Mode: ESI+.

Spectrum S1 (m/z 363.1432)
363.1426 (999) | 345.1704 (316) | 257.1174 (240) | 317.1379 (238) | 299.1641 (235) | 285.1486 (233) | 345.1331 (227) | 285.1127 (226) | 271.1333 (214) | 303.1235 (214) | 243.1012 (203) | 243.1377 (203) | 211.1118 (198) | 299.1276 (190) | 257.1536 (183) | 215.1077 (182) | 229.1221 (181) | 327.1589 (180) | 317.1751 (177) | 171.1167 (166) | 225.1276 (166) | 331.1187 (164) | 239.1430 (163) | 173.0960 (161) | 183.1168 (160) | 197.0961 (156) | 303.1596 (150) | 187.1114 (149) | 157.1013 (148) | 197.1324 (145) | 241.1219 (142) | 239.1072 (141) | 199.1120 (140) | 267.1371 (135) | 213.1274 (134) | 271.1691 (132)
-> Ion C19H23O7+, likely [M+H]+ of C19H22O7; structure open. RT = 367 s.
Fragment ions: 157.1013 = C12H13+; 171.1167 = C13H15+; 173.0960 = C12H13O+; 183.1168 = C14H15+; 187.1114 = C13H15O+; 197.0961 = C14H13O+; 197.1324 = C15H17+; 199.1120 = C14H15O+; 211.1118 = C15H15O+; 213.1274 = C15H17O+; 215.1077 = C14H15O2+; 225.1276 = C16H17O+; 229.1221 = C15H17O2+; 239.1072 = C16H15O2+; 239.1430 = C17H19O+; 241.1219 = C16H17O2+; 243.1012 = C15H15O3+; 243.1377 = C16H19O2+; 257.1174 = C16H17O3+; 257.1536 = C17H21O2+; 267.1371 = C18H19O2+ loss of CH4O5; 271.1333 = C17H19O3+ loss of C2H4O4; 285.1127 = C17H17O4+ loss of C2H6O3; 285.1486 = C18H21O3+ loss of CH2O4; 299.1276 = C18H19O4+ loss of CH2O2 + H2O; 303.1235 = C17H19O5+ loss of C2H4O2; 317.1379 = C18H21O5+ loss of CH2O2; 345.1331 = C19H21O6+ loss of H2O; 363.1426 = C19H23O7+ (precursor)

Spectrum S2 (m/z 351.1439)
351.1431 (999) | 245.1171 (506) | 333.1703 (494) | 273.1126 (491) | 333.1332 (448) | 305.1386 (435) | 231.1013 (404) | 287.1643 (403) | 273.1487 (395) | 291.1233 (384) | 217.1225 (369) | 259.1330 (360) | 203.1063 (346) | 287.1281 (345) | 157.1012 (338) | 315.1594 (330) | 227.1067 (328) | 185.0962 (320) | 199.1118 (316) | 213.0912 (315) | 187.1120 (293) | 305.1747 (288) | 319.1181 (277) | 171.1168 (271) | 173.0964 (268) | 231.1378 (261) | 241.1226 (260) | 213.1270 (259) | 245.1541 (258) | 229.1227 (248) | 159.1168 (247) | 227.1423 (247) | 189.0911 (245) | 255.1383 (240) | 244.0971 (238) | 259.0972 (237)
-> Ion C18H23O7+, likely [M+H]+ of C18H22O7; structure open. RT = 376 s.
Fragment ions: 157.1012 = C12H13+; 159.1168 = C12H15+; 171.1168 = C13H15+; 173.0964 = C12H13O+; 185.0962 = C13H13O+; 187.1120 = C13H15O+; 189.0911 = C12H13O2+; 199.1118 = C14H15O+; 203.1063 = C13H15O2+; 213.0912 = C14H13O2+; 213.1270 = C15H17O+; 217.1225 = C14H17O2+; 227.1067 = C15H15O2+; 227.1423 = C16H19O+; 229.1227 = C15H17O2+; 231.1013 = C14H15O3+; 231.1378 = C15H19O2+; 241.1226 = C16H17O2+; 245.1171 = C15H17O3+; 245.1541 = C16H21O2+; 255.1383 = C17H19O2+ loss of CH4O5; 259.0972 = C15H15O4+ loss of C3H8O3; 259.1330 = C16H19O3+ loss of C2H4O4; 273.1126 = C16H17O4+ loss of C2H6O3; 273.1487 = C17H21O3+ loss of CH2O4; 287.1281 = C17H19O4+ loss of CH2O2 + H2O; 291.1233 = C16H19O5+ loss of C2H4O2; 305.1386 = C17H21O5+ loss of CH2O2; 319.1181 = C17H19O6+ loss of CH4O; 333.1332 = C18H21O6+ loss of H2O; 351.1431 = C18H23O7+ (precursor)

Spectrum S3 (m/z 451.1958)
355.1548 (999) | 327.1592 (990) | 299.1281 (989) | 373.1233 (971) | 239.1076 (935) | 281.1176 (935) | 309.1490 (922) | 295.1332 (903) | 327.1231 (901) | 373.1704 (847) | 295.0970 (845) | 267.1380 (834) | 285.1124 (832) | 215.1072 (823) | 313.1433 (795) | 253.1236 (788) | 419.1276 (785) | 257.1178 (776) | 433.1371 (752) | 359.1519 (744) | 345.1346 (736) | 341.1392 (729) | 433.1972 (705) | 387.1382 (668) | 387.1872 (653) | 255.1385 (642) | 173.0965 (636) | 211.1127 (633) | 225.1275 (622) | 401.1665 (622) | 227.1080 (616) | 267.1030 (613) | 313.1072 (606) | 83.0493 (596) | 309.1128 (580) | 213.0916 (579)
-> Ion formula probably C23H31O9+. RT = 378 s.
Fragment ions: 83.0493 = C5H7O+; 173.0965 = C12H13O+; 211.1127 = C15H15O+; 213.0916 = C14H13O2+; 215.1072 = C14H15O2+; 225.1275 = C16H17O+; 239.1076 = C16H15O2+; 255.1385 = C17H19O2+; 257.1178 = C16H17O3+; 267.1380 = C18H19O2+; 285.1124 = C17H17O4+; 299.1281 = C18H19O4+; 309.1490 = C20H21O3+; 313.1433 = C19H21O4+; 327.1592 = C20H23O4+; 341.1392 = C20H21O5+; 355.1548 = C21H23O5+ loss of C2H8O4

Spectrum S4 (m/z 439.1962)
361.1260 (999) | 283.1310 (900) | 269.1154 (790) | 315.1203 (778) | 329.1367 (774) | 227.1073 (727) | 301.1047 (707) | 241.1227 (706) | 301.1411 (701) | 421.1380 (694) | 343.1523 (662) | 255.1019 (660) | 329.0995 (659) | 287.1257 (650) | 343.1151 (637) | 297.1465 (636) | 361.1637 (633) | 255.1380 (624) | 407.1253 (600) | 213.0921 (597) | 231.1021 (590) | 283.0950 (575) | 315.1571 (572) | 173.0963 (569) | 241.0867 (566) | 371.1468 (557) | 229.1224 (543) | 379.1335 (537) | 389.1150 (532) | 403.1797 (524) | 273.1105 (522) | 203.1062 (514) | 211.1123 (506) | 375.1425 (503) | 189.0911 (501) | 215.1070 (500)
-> Ion formula C22H31O9+; adduct and structure open. This ion alone may not settle the call. RT = 378 s

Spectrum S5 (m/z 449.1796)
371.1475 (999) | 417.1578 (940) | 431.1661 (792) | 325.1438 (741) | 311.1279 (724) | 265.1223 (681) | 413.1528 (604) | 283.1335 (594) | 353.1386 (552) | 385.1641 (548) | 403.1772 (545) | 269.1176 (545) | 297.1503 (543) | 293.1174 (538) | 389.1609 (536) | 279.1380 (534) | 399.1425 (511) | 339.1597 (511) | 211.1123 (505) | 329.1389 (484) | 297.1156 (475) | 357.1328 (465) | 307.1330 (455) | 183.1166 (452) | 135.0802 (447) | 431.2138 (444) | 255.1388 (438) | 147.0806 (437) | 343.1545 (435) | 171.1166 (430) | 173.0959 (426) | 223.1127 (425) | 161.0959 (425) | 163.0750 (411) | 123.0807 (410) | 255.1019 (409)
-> Likely metal adduct ion. RT = 384 s

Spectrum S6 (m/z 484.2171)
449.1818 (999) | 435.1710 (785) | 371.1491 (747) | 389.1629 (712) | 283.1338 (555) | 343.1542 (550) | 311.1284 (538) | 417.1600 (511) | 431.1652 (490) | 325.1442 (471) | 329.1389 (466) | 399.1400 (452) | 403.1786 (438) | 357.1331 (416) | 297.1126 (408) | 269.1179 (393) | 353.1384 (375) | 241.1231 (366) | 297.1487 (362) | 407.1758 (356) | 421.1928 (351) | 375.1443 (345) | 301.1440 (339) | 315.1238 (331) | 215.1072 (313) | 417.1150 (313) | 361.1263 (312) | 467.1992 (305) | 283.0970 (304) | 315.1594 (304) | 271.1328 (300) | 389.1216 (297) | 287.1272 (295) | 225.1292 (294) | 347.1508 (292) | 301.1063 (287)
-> Ion formula C23H34NO10+; adduct and structure open. RT = 387 s

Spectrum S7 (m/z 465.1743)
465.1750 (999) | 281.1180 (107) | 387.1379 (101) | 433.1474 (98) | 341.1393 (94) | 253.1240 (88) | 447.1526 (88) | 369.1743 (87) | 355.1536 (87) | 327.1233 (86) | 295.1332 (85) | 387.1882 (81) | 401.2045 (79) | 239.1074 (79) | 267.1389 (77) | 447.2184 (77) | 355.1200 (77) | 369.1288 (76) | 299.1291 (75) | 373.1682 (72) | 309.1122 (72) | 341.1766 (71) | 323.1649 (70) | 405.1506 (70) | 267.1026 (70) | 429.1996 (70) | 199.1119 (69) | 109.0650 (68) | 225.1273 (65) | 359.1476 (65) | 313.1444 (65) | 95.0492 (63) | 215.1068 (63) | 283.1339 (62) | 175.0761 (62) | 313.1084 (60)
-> Ion formula probably C23H29O10+. A better scan would help confirm this. RT = 395 s

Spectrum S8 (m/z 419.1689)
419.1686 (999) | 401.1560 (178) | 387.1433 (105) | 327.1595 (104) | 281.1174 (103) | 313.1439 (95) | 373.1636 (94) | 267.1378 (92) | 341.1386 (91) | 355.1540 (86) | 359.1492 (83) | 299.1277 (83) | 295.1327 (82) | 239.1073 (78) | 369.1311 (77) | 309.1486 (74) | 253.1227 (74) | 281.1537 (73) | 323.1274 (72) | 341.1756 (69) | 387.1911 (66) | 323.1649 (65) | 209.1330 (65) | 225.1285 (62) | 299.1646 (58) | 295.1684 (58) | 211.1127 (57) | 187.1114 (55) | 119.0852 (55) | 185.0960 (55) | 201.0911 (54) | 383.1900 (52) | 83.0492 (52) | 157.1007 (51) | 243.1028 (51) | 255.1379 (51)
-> Ion formula C22H27O8+; adduct and structure open. A better scan would help confirm this. RT = 395 s.
Fragment ions: 83.0492 = C5H7O+; 119.0852 = C9H11+; 157.1007 = C12H13+; 185.0960 = C13H13O+; 187.1114 = C13H15O+; 201.0911 = C13H13O2+; 209.1330 = C16H17+; 211.1127 = C15H15O+; 239.1073 = C16H15O2+; 253.1227 = C17H17O2+; 255.1379 = C17H19O2+; 267.1378 = C18H19O2+; 281.1174 = C18H17O3+; 281.1537 = C19H21O2+; 295.1327 = C19H19O3+; 295.1684 = C20H23O2+; 299.1277 = C18H19O4+; 299.1646 = C19H23O3+; 309.1486 = C20H21O3+; 313.1439 = C19H21O4+; 323.1274 = C20H19O4+ loss of C2H8O4; 323.1649 = C21H23O3+ loss of CH4O5; 327.1595 = C20H23O4+ loss of C2H4O4; 341.1386 = C20H21O5+ loss of C2H6O3; 341.1756 = C21H25O4+ loss of CH2O4; 355.1540 = C21H23O5+ loss of CH2O2 + H2O; 359.1492 = C20H23O6+ loss of C2H4O2; 373.1636 = C21H25O6+ loss of CH2O2; 387.1433 = C21H23O7+ loss of CH4O; 419.1686 = C22H27O8+ (precursor)

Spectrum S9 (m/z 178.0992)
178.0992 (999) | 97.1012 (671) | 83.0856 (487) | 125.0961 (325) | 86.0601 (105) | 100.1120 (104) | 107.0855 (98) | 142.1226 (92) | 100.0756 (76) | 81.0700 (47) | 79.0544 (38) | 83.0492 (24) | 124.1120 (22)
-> [M+H]+ of C8H16ClNO; best candidate, uncertain: 8-chlorooctanamide, NC(=O)CCCCCCCCl. RT = 399 s.
Fragment ions: 79.0544 = C6H7+ loss of C2H10ClNO; 81.0700 = C6H9+ loss of C2H8ClNO; 83.0856 = C6H11+ loss of C2H6ClNO; 86.0601 = C4H8NO+ loss of C4H9Cl; 97.1012 = C7H13+ loss of CH4ClNO; 100.0756 = C5H10NO+ loss of C3H7Cl; 100.1120 = C6H14N+ loss of C2H3ClO; 142.1226 = C8H16NO+ loss of HCl; 178.0992 = C8H17ClNO+ (precursor)
Structure candidates for C8H16ClNO [M+H]+, most likely first: 8-chlorooctanamide, NC(=O)CCCCCCCCl (0.64); not listed (0.36)

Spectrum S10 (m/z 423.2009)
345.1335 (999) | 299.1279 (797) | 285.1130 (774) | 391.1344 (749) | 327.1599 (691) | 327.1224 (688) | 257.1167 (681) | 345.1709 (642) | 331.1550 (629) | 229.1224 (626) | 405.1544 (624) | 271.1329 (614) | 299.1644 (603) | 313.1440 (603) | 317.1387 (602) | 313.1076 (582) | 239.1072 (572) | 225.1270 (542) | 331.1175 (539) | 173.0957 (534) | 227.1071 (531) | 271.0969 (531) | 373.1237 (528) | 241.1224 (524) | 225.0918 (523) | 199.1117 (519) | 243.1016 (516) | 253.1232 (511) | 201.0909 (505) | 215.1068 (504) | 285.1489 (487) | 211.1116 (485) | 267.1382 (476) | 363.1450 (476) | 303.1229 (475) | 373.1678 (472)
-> Probably not a sample metabolite as such: calcium adduct ion, CaC16H35N2O8+. RT = 402 s

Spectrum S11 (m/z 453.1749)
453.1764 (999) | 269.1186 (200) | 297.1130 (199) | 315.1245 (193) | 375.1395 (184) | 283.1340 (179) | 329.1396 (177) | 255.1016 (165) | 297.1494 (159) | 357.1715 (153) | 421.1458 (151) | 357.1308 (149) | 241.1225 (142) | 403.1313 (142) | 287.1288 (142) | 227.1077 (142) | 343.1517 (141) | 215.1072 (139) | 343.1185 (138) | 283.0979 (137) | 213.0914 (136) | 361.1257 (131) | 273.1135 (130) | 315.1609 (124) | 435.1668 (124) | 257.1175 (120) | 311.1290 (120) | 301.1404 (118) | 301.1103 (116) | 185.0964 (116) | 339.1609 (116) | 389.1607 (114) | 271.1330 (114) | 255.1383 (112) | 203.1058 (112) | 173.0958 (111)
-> Ion C22H29O10+, likely [M+H]+ of C22H28O10; structure open. RT = 402 s

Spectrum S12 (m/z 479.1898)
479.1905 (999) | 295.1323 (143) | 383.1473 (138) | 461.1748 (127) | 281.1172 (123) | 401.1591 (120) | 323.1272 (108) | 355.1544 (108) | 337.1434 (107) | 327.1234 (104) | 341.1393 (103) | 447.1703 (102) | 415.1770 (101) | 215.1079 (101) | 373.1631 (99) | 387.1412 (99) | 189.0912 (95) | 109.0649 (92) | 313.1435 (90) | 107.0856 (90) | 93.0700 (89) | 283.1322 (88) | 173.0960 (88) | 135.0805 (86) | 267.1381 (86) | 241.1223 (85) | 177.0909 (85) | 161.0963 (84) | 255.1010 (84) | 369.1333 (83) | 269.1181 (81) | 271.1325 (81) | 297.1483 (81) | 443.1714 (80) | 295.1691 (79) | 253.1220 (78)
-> Ion formula probably C24H31O10+. A better scan would help confirm this. RT = 402 s.
Fragment ions: 93.0700 = C7H9+; 107.0856 = C8H11+; 109.0649 = C7H9O+; 135.0805 = C9H11O+; 161.0963 = C11H13O+; 173.0960 = C12H13O+; 177.0909 = C11H13O2+; 189.0912 = C12H13O2+; 241.1223 = C16H17O2+; 253.1220 = C17H17O2+; 255.1010 = C16H15O3+; 267.1381 = C18H19O2+; 269.1181 = C17H17O3+; 271.1325 = C17H19O3+; 281.1172 = C18H17O3+; 283.1322 = C18H19O3+; 295.1323 = C19H19O3+; 295.1691 = C20H23O2+; 297.1483 = C19H21O3+; 313.1435 = C19H21O4+; 327.1234 = C19H19O5+; 337.1434 = C21H21O4+; 341.1393 = C20H21O5+; 355.1544 = C21H23O5+; 369.1333 = C21H21O6+; 401.1591 = C22H25O7+ loss of C2H6O3; 443.1714 = C24H27O8+ loss of 2 H2O; 479.1905 = C24H31O10+ (precursor)

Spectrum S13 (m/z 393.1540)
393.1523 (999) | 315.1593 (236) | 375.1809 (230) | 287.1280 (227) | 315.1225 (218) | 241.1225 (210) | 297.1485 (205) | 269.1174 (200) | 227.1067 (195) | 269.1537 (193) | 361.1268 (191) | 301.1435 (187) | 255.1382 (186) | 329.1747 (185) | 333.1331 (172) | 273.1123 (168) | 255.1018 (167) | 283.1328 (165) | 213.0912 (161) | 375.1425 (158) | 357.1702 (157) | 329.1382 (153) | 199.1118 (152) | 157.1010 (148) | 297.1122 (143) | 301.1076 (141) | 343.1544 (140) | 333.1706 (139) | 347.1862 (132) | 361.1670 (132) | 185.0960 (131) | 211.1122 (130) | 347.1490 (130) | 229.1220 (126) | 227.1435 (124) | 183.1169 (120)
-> Ion C20H25O8+, likely [M+H]+ of C20H24O8; structure open. RT = 405 s.
Fragment ions: 157.1010 = C12H13+; 183.1169 = C14H15+; 185.0960 = C13H13O+; 199.1118 = C14H15O+; 211.1122 = C15H15O+; 213.0912 = C14H13O2+; 227.1067 = C15H15O2+; 227.1435 = C16H19O+; 229.1220 = C15H17O2+; 241.1225 = C16H17O2+; 255.1018 = C16H15O3+; 255.1382 = C17H19O2+; 269.1174 = C17H17O3+; 269.1537 = C18H21O2+; 273.1123 = C16H17O4+; 283.1328 = C18H19O3+; 287.1280 = C17H19O4+; 297.1122 = C18H17O4+ loss of C2H8O4; 297.1485 = C19H21O3+ loss of CH4O5; 301.1076 = C17H17O5+ loss of C3H8O3; 301.1435 = C18H21O4+ loss of C2H4O4; 315.1225 = C18H19O5+ loss of C2H6O3; 315.1593 = C19H23O4+ loss of CH2O4; 329.1382 = C19H21O5+ loss of CH2O2 + H2O; 333.1331 = C18H21O6+ loss of C2H4O2; 347.1490 = C19H23O6+ loss of CH2O2; 393.1523 = C20H25O8+ (precursor)

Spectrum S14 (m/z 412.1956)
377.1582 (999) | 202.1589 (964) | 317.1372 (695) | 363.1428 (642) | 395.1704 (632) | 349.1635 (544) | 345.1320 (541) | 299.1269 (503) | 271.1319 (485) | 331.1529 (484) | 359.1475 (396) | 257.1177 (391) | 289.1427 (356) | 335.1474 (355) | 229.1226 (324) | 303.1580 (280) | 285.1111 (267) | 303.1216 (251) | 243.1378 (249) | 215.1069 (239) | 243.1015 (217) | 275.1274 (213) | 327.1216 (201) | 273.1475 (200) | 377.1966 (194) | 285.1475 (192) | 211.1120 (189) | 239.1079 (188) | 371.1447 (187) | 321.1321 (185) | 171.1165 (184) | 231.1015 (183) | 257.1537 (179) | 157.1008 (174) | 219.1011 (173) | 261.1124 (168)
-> Ion formula C20H30NO8+; adduct and structure open. RT = 411 s.
Fragment ions: 157.1008 = C12H13+; 171.1165 = C13H15+; 202.1589 = C14H20N+; 211.1120 = C15H15O+; 215.1069 = C14H15O2+; 219.1011 = C13H15O3+; 229.1226 = C15H17O2+; 231.1015 = C14H15O3+; 243.1378 = C16H19O2+; 257.1537 = C17H21O2+; 261.1124 = C15H17O4+; 271.1319 = C17H19O3+; 275.1274 = C16H19O4+; 289.1427 = C17H21O4+; 299.1269 = C18H19O4+; 349.1635 = C19H25O6+ loss of CH5NO2; 363.1428 = C19H23O7+ loss of CH7NO; 395.1704 = C20H27O8+ loss of NH3

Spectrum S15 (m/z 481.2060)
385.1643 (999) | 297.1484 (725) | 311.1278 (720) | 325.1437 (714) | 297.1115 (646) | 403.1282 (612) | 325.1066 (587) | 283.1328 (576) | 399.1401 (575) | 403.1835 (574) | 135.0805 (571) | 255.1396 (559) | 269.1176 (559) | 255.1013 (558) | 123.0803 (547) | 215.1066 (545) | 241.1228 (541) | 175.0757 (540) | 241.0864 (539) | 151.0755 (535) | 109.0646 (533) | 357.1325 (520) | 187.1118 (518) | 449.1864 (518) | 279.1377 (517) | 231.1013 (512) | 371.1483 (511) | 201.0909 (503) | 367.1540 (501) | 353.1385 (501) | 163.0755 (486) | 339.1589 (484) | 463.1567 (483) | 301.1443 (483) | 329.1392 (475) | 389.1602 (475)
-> Ion formula probably C24H33O10+. This ion alone may not settle the call. RT = 411 s.
Fragment ions: 109.0646 = C7H9O+; 123.0803 = C8H11O+; 135.0805 = C9H11O+; 151.0755 = C9H11O2+; 163.0755 = C10H11O2+; 175.0757 = C11H11O2+; 187.1118 = C13H15O+; 201.0909 = C13H13O2+; 215.1066 = C14H15O2+; 231.1013 = C14H15O3+; 241.0864 = C15H13O3+; 241.1228 = C16H17O2+; 255.1013 = C16H15O3+; 269.1176 = C17H17O3+; 283.1328 = C18H19O3+; 297.1484 = C19H21O3+; 301.1443 = C18H21O4+; 329.1392 = C19H21O5+; 339.1589 = C21H23O4+; 353.1385 = C21H21O5+; 367.1540 = C22H23O5+; 371.1483 = C21H23O6+; 385.1643 = C22H25O6+ loss of C2H8O4; 389.1602 = C21H25O7+ loss of C3H8O3

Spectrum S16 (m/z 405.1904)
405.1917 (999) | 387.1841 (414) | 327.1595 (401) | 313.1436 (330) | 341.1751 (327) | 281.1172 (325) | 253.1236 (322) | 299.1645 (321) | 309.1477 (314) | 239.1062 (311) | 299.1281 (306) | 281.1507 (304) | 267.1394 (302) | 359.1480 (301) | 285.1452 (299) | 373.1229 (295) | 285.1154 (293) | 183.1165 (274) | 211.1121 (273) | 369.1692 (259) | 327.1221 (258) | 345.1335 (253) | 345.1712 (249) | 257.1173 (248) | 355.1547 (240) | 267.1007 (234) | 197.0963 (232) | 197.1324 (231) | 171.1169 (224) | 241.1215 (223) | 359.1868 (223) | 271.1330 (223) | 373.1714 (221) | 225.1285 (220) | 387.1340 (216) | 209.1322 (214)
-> Ion C22H29O7+, likely [M+H]+ of C22H28O7; structure open. RT = 412 s.
Fragment ions: 171.1169 = C13H15+; 183.1165 = C14H15+; 197.0963 = C14H13O+; 197.1324 = C15H17+; 209.1322 = C16H17+; 211.1121 = C15H15O+; 239.1062 = C16H15O2+; 241.1215 = C16H17O2+; 257.1173 = C16H17O3+; 271.1330 = C17H19O3+; 299.1281 = C18H19O4+; 299.1645 = C19H23O3+; 309.1477 = C20H21O3+ loss of C2H8O4; 313.1436 = C19H21O4+ loss of C3H8O3; 327.1221 = C19H19O5+ loss of C3H10O2; 327.1595 = C20H23O4+ loss of C2H6O3; 341.1751 = C21H25O4+ loss of CH2O2 + H2O; 345.1335 = C19H21O6+ loss of C3H8O; 355.1547 = C21H23O5+ loss of CH6O2; 359.1480 = C20H23O6+ loss of C2H6O; 369.1692 = C22H25O5+ loss of 2 H2O; 405.1917 = C22H29O7+ (precursor)

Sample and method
Source given for the study: environmental samples
Mass spectrometer: Q Exactive
Study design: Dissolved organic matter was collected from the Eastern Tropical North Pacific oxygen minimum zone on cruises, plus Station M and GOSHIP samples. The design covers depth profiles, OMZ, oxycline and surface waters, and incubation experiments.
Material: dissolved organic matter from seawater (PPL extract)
Extract: solid phase extraction (PPL), methanol
Method: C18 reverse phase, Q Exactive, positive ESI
Study: Lab ETNP 2017 and 2018
Keywords: DOM, marine metabolomes
Repository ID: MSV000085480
